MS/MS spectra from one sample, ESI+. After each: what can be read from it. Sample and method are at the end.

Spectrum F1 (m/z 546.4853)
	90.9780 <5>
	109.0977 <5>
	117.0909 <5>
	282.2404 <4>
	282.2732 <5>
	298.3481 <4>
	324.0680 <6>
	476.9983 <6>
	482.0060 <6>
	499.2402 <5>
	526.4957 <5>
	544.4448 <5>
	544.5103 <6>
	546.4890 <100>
Ion formula probably C33H65NNaO3+. Another ion of the same compound would help confirm this. Retention time: 9.5 min.

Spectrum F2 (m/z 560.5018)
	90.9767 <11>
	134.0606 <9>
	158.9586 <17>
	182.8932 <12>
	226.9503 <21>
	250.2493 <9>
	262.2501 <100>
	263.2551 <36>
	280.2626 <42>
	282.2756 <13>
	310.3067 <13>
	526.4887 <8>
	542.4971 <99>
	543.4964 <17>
Ion C36H66NO3+, likely [M+H]+ of C36H65NO3; structure open. Estimated probability 0.83. Retention time: 9.0 min.
Peak assignments: m/z 134.0606 C8H8NO+; m/z 250.2493 C17H32N+; m/z 262.2501 C18H32N+; m/z 280.2626 C18H34NO+; m/z 282.2756 C18H36NO+; m/z 310.3067 C20H40NO+; m/z 542.4971 C36H64NO2+ (H2O lost)

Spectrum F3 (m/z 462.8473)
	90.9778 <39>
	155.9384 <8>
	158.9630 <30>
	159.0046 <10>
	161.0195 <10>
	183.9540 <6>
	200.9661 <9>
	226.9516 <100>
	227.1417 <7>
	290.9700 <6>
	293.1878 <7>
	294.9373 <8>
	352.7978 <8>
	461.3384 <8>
Reads as inorganic or metal-containing ion. This scan alone may not settle the call. Estimated probability 0.56. Retention time: 9.3 min.

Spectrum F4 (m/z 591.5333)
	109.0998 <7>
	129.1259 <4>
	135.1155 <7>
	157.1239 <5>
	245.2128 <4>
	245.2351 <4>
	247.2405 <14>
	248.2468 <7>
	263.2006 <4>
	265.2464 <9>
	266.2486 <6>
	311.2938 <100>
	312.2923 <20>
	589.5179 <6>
Ion formula C38H71O4+; adduct and structure open. This scan alone may not settle the call. Estimated probability 0.95. Retention time: 9.5 min.
Peak assignments: m/z 109.0998 C8H13+; m/z 129.1259 C8H17O+; m/z 135.1155 C10H15+; m/z 245.2128 C14H29O3+; m/z 247.2405 C18H31+; m/z 263.2006 C17H27O2+; m/z 311.2938 C20H39O2+

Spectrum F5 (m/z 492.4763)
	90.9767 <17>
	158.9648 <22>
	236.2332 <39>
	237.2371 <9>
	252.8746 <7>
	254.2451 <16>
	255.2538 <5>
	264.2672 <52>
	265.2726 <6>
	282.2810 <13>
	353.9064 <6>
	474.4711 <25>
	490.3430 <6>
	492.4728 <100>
Ion formula probably C32H62NO2+. Estimated probability 0.66. Retention time: 9.2 min.
Peak assignments: m/z 254.2451 C16H32NO+; m/z 264.2672 C18H34N+; m/z 282.2810 C18H36NO+; m/z 474.4711 C32H60NO+ (H2O lost); m/z 492.4728 precursor

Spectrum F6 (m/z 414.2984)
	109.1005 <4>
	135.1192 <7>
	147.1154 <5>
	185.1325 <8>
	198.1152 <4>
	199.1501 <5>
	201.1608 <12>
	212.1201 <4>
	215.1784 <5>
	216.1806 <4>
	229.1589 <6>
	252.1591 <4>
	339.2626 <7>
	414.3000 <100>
Ion formula probably C26H40NO3+. Estimated probability 0.80. Retention time: 9.5 min.
Peak assignments: m/z 109.1005 C8H13+; m/z 147.1154 C11H15+; m/z 185.1325 C14H17+; m/z 201.1608 C15H21+; m/z 215.1784 C16H23+ (C10H17NO3 lost); m/z 229.1589 C16H21O+ (C10H19NO2 lost); m/z 252.1591 C14H22NO3+ (C12H18 lost); m/z 414.3000 precursor

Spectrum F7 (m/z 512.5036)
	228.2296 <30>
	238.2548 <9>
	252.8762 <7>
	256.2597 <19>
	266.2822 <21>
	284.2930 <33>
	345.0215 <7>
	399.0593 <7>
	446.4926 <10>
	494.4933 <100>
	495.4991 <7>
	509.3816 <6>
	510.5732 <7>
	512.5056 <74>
Probably Cer 32:0;O2, C32H65NO3, as [M+H]+. Estimated probability 0.74. Retention time: 9.4 min.
Peak assignments: m/z 228.2296 C14H30NO+; m/z 238.2548 C16H32N+; m/z 256.2597 C16H34NO+; m/z 266.2822 C18H36N+; m/z 284.2930 C18H38NO+; m/z 494.4933 C32H64NO2+ (H2O lost); m/z 512.5056 precursor

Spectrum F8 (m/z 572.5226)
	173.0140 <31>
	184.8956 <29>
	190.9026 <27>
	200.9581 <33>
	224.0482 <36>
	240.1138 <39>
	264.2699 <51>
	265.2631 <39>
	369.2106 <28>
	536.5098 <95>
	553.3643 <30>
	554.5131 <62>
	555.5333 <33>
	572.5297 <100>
Ion formula probably C34H70NO5+. Some main peaks are unassigned, so the spectrum may be mixed. Retention time: 9.1 min.

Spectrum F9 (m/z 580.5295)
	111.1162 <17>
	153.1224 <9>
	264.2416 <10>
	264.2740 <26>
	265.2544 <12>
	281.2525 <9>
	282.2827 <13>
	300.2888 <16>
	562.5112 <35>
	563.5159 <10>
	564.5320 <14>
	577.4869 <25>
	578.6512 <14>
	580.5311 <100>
Ion formula C36H70NO4+; adduct and structure open. This scan alone may not settle the call. Retention time: 9.0 min.

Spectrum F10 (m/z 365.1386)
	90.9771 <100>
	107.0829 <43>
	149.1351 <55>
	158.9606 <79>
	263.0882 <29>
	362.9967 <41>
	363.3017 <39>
Ion formula probably C20H22NaO5+. This scan alone may not settle the call. Retention time: 9.5 min.

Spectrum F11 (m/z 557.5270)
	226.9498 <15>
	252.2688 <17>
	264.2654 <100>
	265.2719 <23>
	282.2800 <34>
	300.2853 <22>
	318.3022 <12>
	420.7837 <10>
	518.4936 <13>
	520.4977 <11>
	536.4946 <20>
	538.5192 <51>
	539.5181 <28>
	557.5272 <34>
Ion formula probably C34H70NO4+. The selected precursor is its M+1 isotope peak. Estimated probability 0.61. Retention time: 9.4 min.

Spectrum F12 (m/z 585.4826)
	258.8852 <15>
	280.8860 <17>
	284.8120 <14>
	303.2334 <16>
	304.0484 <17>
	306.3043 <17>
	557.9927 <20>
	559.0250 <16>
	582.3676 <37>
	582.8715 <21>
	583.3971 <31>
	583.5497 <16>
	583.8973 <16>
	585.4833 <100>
Ion formula probably C38H65O4+. This scan alone may not settle the call. Some main peaks are unassigned, so the spectrum may be mixed. Retention time: 9.3 min.

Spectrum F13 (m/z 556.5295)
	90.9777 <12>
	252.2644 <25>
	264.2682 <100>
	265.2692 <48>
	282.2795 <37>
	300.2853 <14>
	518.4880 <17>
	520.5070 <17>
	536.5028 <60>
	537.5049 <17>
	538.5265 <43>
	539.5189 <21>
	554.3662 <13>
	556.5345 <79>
A weak lead: Cer 34:0;O3, C34H69NO4, [M+H]+. Retention time: 9.4 min.

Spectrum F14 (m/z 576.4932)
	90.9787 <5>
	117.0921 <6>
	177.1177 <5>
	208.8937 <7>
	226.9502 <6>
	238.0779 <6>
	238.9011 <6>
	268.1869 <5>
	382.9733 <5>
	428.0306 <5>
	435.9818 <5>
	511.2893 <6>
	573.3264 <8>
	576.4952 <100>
Ion formula C34H67NNaO4+; adduct and structure open. Another ion of the same compound would help confirm this. Retention time: 9.4 min.

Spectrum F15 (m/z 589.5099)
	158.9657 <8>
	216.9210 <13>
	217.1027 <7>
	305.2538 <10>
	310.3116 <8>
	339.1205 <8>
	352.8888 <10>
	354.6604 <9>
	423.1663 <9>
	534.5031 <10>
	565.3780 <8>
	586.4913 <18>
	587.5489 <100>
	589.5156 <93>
Ion formula probably C36H70NaO4+. Another ion of the same compound would help confirm this. Retention time: 9.4 min.

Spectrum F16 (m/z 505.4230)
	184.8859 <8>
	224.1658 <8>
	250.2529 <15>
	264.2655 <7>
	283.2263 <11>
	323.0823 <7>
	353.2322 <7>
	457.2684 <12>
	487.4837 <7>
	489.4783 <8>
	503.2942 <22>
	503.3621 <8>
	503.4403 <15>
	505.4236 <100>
Ion formula C30H58NaO4+; adduct and structure open. Another ion of the same compound would help confirm this. Retention time: 9.5 min.

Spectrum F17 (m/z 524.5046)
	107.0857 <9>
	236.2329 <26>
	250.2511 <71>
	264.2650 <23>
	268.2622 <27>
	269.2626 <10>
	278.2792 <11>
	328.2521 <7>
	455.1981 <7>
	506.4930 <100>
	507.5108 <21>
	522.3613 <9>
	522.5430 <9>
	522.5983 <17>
Ion C33H66NO3+, likely [M+H]+ of C33H65NO3; structure open. Likely class: Sphingolipids. Estimated probability 0.87. Retention time: 9.5 min.
Peak assignments: m/z 107.0857 C8H11+; m/z 250.2511 C17H32N+; m/z 264.2650 C18H34N+; m/z 268.2622 C17H34NO+; m/z 506.4930 C33H64NO2+ (H2O lost)

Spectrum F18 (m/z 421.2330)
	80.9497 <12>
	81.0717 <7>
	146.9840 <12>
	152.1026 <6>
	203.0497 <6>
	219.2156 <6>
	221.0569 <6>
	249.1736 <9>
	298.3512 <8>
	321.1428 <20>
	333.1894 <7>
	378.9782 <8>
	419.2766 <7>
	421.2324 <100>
Tentatively Tri(butoxyethyl)phosphate, CCCCOCCOP(=O)(OCCOCCCC)OCCOCCCC (C18H39O7P, [M+Na]+). Retention time: 9.4 min.

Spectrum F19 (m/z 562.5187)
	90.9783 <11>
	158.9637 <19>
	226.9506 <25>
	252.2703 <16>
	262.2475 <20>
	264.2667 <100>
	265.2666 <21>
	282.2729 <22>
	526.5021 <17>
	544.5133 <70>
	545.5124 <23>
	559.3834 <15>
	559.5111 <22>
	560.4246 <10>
A weak lead: Cer 36:3;O2, C36H67NO3, [M+H]+. Estimated probability 0.57. Retention time: 9.3 min.
Peak assignments: m/z 252.2703 C17H34N+; m/z 264.2667 C18H34N+; m/z 526.5021 C36H64NO+ (2 H2O lost); m/z 544.5133 C36H66NO2+ (H2O lost)

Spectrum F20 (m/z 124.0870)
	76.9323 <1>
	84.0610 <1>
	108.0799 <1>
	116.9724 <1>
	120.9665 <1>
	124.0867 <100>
Ion formula probably C6H10N3+. This scan alone may not settle the call. Retention time: 9.1 min.

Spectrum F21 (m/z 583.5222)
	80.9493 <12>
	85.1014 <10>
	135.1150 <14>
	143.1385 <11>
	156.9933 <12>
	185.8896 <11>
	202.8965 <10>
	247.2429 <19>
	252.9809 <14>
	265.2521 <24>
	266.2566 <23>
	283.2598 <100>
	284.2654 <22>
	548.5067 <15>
Ion formula C36H71O5+; adduct and structure open. This scan alone may not settle the call. Estimated probability 0.95. Retention time: 9.4 min.
Structure candidates for C36H70O5 [M+H]+, most likely first: 12-(12-hydroxyoctadecanoyloxy)octadecanoic acid, CCCCCCC(O)CCCCCCCCCCC(=O)OC(CCCCCC)CCCCCCCCCCC(=O)O (0.12); 12-(7-hydroxyoctadecanoyloxy)octadecanoic acid, CCCCCCCCCCCC(O)CCCCCC(=O)OC(CCCCCC)CCCCCCCCCCC(=O)O (0.08); 2-(2-hexadecanoyloxyethoxy)ethyl hexadecanoate, CCCCCCCCCCCCCCCC(=O)OCCOCCOC(=O)CCCCCCCCCCCCCCC (0.03); other (0.77)
Peak assignments: m/z 85.1014 C6H13+; m/z 135.1150 C10H15+; m/z 247.2429 C18H31+; m/z 265.2521 C18H33O+; m/z 283.2598 C18H35O2+

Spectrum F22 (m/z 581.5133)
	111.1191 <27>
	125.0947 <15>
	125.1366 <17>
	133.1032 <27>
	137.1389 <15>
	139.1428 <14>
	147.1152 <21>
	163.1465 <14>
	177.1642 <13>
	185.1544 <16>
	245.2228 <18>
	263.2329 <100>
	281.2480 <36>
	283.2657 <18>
Ion formula probably C36H69O5+. Some main peaks are unassigned, so the spectrum may be mixed. Retention time: 9.1 min.

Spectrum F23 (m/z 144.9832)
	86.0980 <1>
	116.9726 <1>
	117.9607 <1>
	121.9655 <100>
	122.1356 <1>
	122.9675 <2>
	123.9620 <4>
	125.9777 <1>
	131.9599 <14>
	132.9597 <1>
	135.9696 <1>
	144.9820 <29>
Reads as inorganic or metal-containing ion. Estimated probability 0.80. Retention time: 9.2 min.

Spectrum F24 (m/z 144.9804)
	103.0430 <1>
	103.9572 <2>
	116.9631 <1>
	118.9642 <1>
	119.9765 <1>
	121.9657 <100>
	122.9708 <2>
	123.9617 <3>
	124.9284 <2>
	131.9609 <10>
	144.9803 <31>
Reads as inorganic or metal-containing ion. Estimated probability 0.80. Retention time: 9.2 min.

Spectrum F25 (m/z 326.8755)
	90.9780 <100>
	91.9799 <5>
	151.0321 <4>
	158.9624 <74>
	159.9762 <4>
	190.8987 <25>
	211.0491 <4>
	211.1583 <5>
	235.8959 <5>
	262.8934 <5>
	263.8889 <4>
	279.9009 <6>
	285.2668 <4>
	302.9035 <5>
Reads as inorganic or metal-containing ion. Estimated probability 0.80. Retention time: 9.3 min.

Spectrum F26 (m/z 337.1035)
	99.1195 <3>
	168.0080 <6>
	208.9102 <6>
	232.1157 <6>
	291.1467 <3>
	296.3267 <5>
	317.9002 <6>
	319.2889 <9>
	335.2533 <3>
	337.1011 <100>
Ion formula probably C18H18NaO5+. This scan alone may not settle the call. Retention time: 9.1 min.

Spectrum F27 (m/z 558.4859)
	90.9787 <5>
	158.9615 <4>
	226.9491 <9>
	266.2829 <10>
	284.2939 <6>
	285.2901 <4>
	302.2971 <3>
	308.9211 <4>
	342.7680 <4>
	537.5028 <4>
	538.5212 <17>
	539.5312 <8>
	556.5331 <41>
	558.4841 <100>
Ion formula C34H65NNaO3+; adduct and structure open. Another ion of the same compound would help confirm this. Retention time: 9.3 min.

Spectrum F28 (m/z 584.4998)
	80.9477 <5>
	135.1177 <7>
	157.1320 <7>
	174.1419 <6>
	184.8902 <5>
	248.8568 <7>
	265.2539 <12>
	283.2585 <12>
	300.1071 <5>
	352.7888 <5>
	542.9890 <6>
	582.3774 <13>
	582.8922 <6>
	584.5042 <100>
Ion formula C36H67NNaO3+; adduct and structure open. Another ion of the same compound would help confirm this. Retention time: 9.3 min.

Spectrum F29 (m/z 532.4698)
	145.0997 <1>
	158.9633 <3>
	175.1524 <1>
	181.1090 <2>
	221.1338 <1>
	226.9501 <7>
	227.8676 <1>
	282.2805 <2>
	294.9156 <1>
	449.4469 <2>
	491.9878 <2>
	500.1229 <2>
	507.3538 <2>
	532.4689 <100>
Ion formula C32H63NNaO3+; adduct and structure open. Another ion of the same compound would help confirm this. Retention time: 9.2 min.

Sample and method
Organism: Homo sapiens
MS platform: impact
Preparation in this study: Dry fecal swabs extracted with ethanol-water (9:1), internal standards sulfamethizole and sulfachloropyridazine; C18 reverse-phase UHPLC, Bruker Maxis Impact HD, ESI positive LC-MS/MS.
Material: feces
Clinical group: healthy
Extract: ethanol-water (9:1)
Time: day 24
Method: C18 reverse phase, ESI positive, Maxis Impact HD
Data set: Malawi Legume Study
